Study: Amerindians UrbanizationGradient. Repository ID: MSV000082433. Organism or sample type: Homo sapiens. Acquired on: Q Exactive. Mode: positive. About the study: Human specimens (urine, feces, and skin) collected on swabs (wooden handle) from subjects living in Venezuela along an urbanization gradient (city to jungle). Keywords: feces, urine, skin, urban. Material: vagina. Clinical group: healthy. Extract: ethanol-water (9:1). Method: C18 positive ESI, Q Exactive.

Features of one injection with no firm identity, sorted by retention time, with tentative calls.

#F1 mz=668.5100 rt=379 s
377.2326   100
359.2219   69 <C22H31O4+>
167.1070   66 <C10H15O2+>
149.0963   57 <C10H13O+>
183.1019   56 <C10H15O3+>
99.0442   55 <C5H7O2+>
81.0702   40 <C6H9+>
95.0857   39 <C7H11+>
141.0910   36 <C8H13O2+>
223.1325   35 <C13H19O3+>
295.1535   34 <C16H23O5+>
133.1015   34
109.1014   33 <C8H13+>
93.0699   33 <C7H9+>
165.0915   32 <C10H13O2+>
107.0854   32 <C8H11+>
153.0912   30 <C9H13O2+>
74.0968   30
121.1013   30
151.1121   29 <C10H15O+>
125.0966   29
119.0857   29 <C9H11+>
139.0756   27 <C8H11O2+>
109.0649   24 <C7H9O+>
163.1122   23 <C11H15O+>
175.1122   23 <C12H15O+>
137.0961   22 <C9H13O+>
195.1018   22 <C11H15O3+>
Interpretation: Ion formula probably C38H70NO8+. (p = 0.78)

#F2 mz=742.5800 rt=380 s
184.0736   100 <C5H15NO4P+>
103.0755   16 <C5H11O2+>
59.0497   15 <C3H7O+>
227.1281   12 <C12H19O4+>
87.0443   11 <C4H7O2+>
86.0966   10 <C5H12N+>
89.0598   10
123.0806   9
413.2174   7
85.1014   7 <C6H13+>
147.1018   6 <C7H15O3+>
81.0701   6 <C6H9+>
71.0859   6 <C5H11+>
57.0705   6 <C4H9+>
95.0857   6 <C7H11+>
125.0961   4
124.9999   4
97.1013   4
189.1120   4
537.4167   3
83.0857   3
187.0966   3
133.0859   3
109.1012   3
229.2163   2
60.0814   2
93.0701   2
141.0912   2
Interpretation: Tentatively the lipid PC O-34:3 (C42H80NO7P, [M+H]+). A better scan would help confirm this. (p = 0.52)

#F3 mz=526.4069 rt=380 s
207.1019   100 <C12H15O3+>
165.0913   46 <C10H13O2+>
81.0702   45 <C6H9+>
99.0442   37 <C5H7O2+>
95.0857   35 <C7H11+>
225.1128   34 <C12H17O4+>
179.1068   32 <C11H15O2+>
57.0704   27 <C4H9+>
109.1013   24 <C8H13+>
267.2682   23 <C18H35O+>
71.0860   23 <C5H11+>
85.1014   19 <C6H13+>
183.1014   18 <C10H15O3+>
69.0704   18 <C5H9+>
119.0855   17 <C9H11+>
97.0650   17 <C6H9O+>
97.1011   17 <C7H13+>
189.0916   16 <C12H13O2+>
83.0858   16 <C6H11+>
147.0805   16 <C10H11O+>
161.0962   15 <C11H13O+>
133.1014   15
123.1171   14 <C9H15+>
225.1482   13 <C13H21O3+>
101.0599   13 <C5H9O2+>
161.1328   12 <C12H17+>
95.0492   12 <C6H7O+>
115.0753   11 <C6H11O2+>
Interpretation: Likely formula C30H52O6 ([M+NH4]+, ion C30H56NO6+). A better scan would help confirm this. (p = 0.87)
